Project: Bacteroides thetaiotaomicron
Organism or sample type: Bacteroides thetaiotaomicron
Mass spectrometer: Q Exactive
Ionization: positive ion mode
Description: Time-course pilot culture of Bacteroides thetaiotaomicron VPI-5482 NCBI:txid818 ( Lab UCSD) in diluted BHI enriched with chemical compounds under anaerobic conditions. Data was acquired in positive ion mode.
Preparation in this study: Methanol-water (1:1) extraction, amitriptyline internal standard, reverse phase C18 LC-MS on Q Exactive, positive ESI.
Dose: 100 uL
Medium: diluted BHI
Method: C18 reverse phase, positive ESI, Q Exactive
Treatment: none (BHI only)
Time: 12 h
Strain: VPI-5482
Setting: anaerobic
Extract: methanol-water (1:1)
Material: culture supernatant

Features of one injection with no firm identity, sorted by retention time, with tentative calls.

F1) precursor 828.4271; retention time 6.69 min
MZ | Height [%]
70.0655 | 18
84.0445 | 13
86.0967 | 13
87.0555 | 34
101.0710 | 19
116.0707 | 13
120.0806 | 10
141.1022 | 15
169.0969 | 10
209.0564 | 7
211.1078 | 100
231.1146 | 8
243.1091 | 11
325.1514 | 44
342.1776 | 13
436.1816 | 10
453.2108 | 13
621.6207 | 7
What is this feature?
Fragments with one fitting formula: 141.1022 C7H13N2O+, 120.0806 C8H10N+, 116.0707 C5H10NO2+, 101.0710 C4H9N2O+, 87.0555 C3H7N2O+, 86.0967 C5H12N+, 84.0445 C4H6NO+, 70.0655 C4H8N+. No formula scored well. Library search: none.

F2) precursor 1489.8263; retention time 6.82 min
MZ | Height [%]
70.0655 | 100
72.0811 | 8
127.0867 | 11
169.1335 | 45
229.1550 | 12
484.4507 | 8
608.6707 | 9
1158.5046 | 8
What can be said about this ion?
Fragments with one fitting formula: 169.1335 C9H17N2O+, 127.0867 C6H11N2O+, 72.0811 C4H10N+, 70.0655 C4H8N+. No formula scored well. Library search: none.

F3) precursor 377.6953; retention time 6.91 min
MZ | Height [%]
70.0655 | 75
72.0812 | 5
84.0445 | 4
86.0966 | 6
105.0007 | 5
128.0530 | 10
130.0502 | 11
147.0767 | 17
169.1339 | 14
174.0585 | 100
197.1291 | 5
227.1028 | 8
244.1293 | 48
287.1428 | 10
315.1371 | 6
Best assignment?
Fragments with one fitting formula: 169.1339 C9H17N2O+, 147.0767 C5H11N2O3+, 130.0502 C5H8NO3+, 86.0966 C5H12N+, 70.0655 C4H8N+. No formula scored well. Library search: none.

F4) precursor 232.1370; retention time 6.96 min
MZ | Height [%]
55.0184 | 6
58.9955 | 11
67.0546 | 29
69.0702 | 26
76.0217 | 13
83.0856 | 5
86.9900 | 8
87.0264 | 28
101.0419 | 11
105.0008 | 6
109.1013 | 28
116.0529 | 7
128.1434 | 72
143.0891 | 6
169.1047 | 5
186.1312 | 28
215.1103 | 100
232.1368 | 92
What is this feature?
[M+H]+ of C11H21NO2S, probably 2-heptyl-1,3-thiazolidine-4-carboxylic acid, CCCCCCCC1NC(C(=O)O)CS1. Class: Carboxylic acids and derivatives. (p = 0.71).
Chance of each structure for C11H21NO2S [M+H]+: 2-heptyl-1,3-thiazolidine-4-carboxylic acid, CCCCCCCC1NC(C(=O)O)CS1: 71%; 2-heptan-3-yl-1,3-thiazolidine-4-carboxylic acid, CCCCC(CC)C1NC(C(=O)O)CS1: 3%; not listed: 26%
Peaks: m/z 55.0184 C3H3O+ (C8H19NOS lost); m/z 58.9955 C2H3S+ (C9H19NO2 lost); m/z 67.0546 C5H7+ (C6H15NO2S lost); m/z 69.0702 C5H9+ (C6H13NO2S lost); m/z 76.0217 C2H6NS+ (C9H16O2 lost); m/z 83.0856 C6H11+ (C5H11NO2S lost); m/z 86.9900 C3H3OS+ (C8H19NO lost); m/z 87.0264 C4H7S+ (C7H15NO2 lost); m/z 101.0419 C5H9S+ (C6H13NO2 lost); m/z 105.0008 C3H5O2S+ (C8H17N lost); m/z 109.1013 C8H13+ (C3H9NO2S lost); m/z 116.0529 C5H10NS+ (C6H12O2 lost); m/z 128.1434 C8H18N+ (C3H4O2S lost); m/z 143.0891 C8H15S+ (C3H7NO2 lost); m/z 169.1047 C10H17S+ (CH5NO2 lost); m/z 186.1312 C10H20NS+ (CH2O2 lost); m/z 215.1103 C11H19O2S+ (NH3 lost); m/z 232.1368 precursor

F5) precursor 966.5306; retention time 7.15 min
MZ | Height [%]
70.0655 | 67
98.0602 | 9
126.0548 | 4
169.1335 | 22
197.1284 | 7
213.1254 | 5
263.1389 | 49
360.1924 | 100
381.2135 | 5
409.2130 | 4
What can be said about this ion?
Tentative composition C48H72N9O12+. (p = 0.75).
Peaks: m/z 70.0655 C4H8N+; m/z 98.0602 C5H8NO+; m/z 126.0548 C6H8NO2+; m/z 169.1335 C9H17N2O+; m/z 197.1284 C10H17N2O2+; m/z 263.1389 C14H19N2O3+

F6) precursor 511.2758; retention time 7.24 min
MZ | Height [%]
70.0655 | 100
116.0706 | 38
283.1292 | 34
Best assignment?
Fragments with one fitting formula: 116.0706 C5H10NO2+, 70.0655 C4H8N+. No formula scored well. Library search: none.

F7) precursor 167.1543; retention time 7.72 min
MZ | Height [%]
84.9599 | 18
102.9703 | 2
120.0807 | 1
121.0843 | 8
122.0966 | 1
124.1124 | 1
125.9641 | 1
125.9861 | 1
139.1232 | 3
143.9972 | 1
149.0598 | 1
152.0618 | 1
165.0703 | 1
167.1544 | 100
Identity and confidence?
Tentative composition C10H19N2+. The call may need more than this one scan.

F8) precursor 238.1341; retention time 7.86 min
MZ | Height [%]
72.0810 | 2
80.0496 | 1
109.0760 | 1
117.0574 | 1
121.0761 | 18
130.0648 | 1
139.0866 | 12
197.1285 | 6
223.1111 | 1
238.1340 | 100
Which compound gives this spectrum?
Ion C15H16N3+, likely [M+H]+ of C15H15N3; structure open.

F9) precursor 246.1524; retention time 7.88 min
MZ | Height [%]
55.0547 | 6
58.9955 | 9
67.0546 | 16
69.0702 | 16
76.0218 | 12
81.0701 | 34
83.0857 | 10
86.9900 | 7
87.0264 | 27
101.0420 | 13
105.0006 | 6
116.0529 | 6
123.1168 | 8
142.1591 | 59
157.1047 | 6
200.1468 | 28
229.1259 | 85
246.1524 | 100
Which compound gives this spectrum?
[M+H]+ of C12H23NO2S, probably 2-octyl-1,3-thiazolidine-4-carboxylic acid, CCCCCCCCC1NC(C(=O)O)CS1. Class: Carboxylic acids and derivatives. (p = 0.70).
Chance of each structure for C12H23NO2S [M+H]+: 2-octyl-1,3-thiazolidine-4-carboxylic acid, CCCCCCCCC1NC(C(=O)O)CS1: 70%; not listed: 30%
Peaks: m/z 55.0547 C4H7+ (C8H17NO2S lost); m/z 58.9955 C2H3S+ (C10H21NO2 lost); m/z 67.0546 C5H7+ (C7H17NO2S lost); m/z 69.0702 C5H9+ (C7H15NO2S lost); m/z 76.0218 C2H6NS+ (C10H18O2 lost); m/z 81.0701 C6H9+ (C6H15NO2S lost); m/z 83.0857 C6H11+ (C6H13NO2S lost); m/z 86.9900 C3H3OS+ (C9H21NO lost); m/z 87.0264 C4H7S+ (C8H17NO2 lost); m/z 101.0420 C5H9S+ (C7H15NO2 lost); m/z 105.0006 C3H5O2S+ (C9H19N lost); m/z 116.0529 C5H10NS+ (C7H14O2 lost); m/z 123.1168 C9H15+ (C3H9NO2S lost); m/z 142.1591 C9H20N+ (C3H4O2S lost); m/z 157.1047 C9H17S+ (C3H7NO2 lost); m/z 200.1468 C11H22NS+ (CH2O2 lost); m/z 229.1259 C12H21O2S+ (NH3 lost); m/z 246.1524 precursor

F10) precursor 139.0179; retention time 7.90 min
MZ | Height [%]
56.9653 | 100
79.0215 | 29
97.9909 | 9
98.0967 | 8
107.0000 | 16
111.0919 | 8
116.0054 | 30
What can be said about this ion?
Likely calcium adduct ion: CaC4H7N2O+. (p = 0.92)

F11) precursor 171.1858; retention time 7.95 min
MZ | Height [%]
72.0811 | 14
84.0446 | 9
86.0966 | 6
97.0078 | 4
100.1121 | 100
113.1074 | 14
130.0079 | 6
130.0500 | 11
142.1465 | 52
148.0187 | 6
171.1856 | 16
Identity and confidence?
Ion C10H23N2+, likely [M+H]+ of C10H22N2; structure open. (p = 0.86).
Chance of each structure for C10H22N2 [M+H]+: N,N,N',N'-tetraethylethene-1,2-diamine, CCN(C=CN(CC)CC)CC: 17%; not listed: 83%
Peaks: m/z 72.0811 C4H10N+ (C6H13N lost); m/z 86.0966 C5H12N+ (C5H11N lost); m/z 100.1121 C6H14N+ (C4H9N lost); m/z 113.1074 C6H13N2+ (C4H10 lost); m/z 171.1856 precursor

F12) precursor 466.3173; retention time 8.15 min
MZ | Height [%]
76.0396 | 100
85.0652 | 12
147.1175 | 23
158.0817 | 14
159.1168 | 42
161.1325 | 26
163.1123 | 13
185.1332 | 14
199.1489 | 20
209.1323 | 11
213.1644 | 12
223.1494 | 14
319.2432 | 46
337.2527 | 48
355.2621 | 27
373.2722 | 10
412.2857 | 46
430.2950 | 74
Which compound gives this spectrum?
[M+H]+ of C26H43NO6; best candidate, uncertain: glycohyocholic acid, CC(CCC(=O)NCC(=O)O)C1CCC2C3C(O)C(O)C4CC(O)CCC4(C)C3CCC12C. Class: Steroids and steroid derivatives. (p = 0.68).
Chance of each structure for C26H43NO6 [M+H]+: glycohyocholic acid, CC(CCC(=O)NCC(=O)O)C1CCC2C3C(O)C(O)C4CC(O)CCC4(C)C3CCC12C: 68%; not listed: 32%
Peaks: m/z 76.0396 C2H6NO2+; m/z 85.0652 C5H9O+; m/z 147.1175 C11H15+; m/z 158.0817 C7H12NO3+; m/z 159.1168 C12H15+; m/z 161.1325 C12H17+; m/z 163.1123 C11H15O+; m/z 185.1332 C14H17+; m/z 199.1489 C15H19+; m/z 209.1323 C16H17+; m/z 213.1644 C16H21+; m/z 319.2432 C24H31+ (C2H13NO6 lost); m/z 337.2527 C24H33O+ (C2H11NO5 lost); m/z 355.2621 C24H35O2+ (C2H9NO4 lost); m/z 412.2857 C26H38NO3+ (3 H2O lost); m/z 430.2950 C26H40NO4+ (2 H2O lost)

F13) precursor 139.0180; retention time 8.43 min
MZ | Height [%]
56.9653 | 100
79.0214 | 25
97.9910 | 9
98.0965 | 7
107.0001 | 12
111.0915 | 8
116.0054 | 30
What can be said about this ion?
Likely calcium adduct ion: CaC4H7N2O+. (p = 0.92)

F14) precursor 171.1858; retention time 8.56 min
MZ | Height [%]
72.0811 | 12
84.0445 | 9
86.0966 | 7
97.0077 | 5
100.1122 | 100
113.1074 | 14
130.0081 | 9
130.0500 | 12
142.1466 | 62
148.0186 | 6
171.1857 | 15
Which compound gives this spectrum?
Ion C10H23N2+, likely [M+H]+ of C10H22N2; structure open. (p = 0.86).
Chance of each structure for C10H22N2 [M+H]+: N,N,N',N'-tetraethylethene-1,2-diamine, CCN(C=CN(CC)CC)CC: 17%; not listed: 83%
Peaks: m/z 72.0811 C4H10N+ (C6H13N lost); m/z 86.0966 C5H12N+ (C5H11N lost); m/z 100.1122 C6H14N+ (C4H9N lost); m/z 113.1074 C6H13N2+ (C4H10 lost); m/z 171.1857 precursor

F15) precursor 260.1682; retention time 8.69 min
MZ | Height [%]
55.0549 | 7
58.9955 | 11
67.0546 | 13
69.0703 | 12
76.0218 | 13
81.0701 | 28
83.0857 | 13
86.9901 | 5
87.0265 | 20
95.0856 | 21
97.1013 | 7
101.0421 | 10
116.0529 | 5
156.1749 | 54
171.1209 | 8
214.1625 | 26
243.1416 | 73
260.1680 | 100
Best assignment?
[M+H]+ of C13H25NO2S; best candidate, uncertain: 2-nonyl-1,3-thiazolidine-4-carboxylic acid, CCCCCCCCCC1NC(C(=O)O)CS1. Class: Carboxylic acids and derivatives. (p = 0.58).
Chance of each structure for C13H25NO2S [M+H]+: 2-nonyl-1,3-thiazolidine-4-carboxylic acid, CCCCCCCCCC1NC(C(=O)O)CS1: 58%; not listed: 42%
Peaks: m/z 55.0549 C4H7+; m/z 58.9955 C2H3S+; m/z 67.0546 C5H7+ (C8H19NO2S lost); m/z 69.0703 C5H9+ (C8H17NO2S lost); m/z 76.0218 C2H6NS+ (C11H20O2 lost); m/z 81.0701 C6H9+ (C7H17NO2S lost); m/z 83.0857 C6H11+ (C7H15NO2S lost); m/z 86.9901 C3H3OS+ (C10H23NO lost); m/z 87.0265 C4H7S+ (C9H19NO2 lost); m/z 95.0856 C7H11+ (C6H15NO2S lost); m/z 97.1013 C7H13+ (C6H13NO2S lost); m/z 101.0421 C5H9S+ (C8H17NO2 lost); m/z 116.0529 C5H10NS+ (C8H16O2 lost); m/z 156.1749 C10H22N+ (C3H4O2S lost); m/z 171.1209 C10H19S+ (C3H7NO2 lost); m/z 214.1625 C12H24NS+ (CH2O2 lost); m/z 243.1416 C13H23O2S+ (NH3 lost); m/z 260.1680 precursor
